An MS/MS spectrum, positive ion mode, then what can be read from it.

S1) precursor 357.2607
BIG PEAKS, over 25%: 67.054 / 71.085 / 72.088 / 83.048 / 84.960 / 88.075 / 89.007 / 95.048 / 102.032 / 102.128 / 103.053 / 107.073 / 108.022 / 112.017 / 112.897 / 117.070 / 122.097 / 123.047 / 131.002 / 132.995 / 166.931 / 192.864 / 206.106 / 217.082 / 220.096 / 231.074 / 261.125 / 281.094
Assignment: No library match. No confident formula. Low-mass fragments fit 117.070 C9H9+, 103.053 C8H7+, 102.128 C6H16N+, 71.085 C5H11+, 67.054 C5H7+. tR 10.7 min.

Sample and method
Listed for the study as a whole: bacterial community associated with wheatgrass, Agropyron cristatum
MS platform: Agilent iFunnel 6550 Q-ToF LC/MS System
Study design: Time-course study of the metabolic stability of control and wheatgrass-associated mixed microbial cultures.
Run details: material: mixed microbial culture
Dataset: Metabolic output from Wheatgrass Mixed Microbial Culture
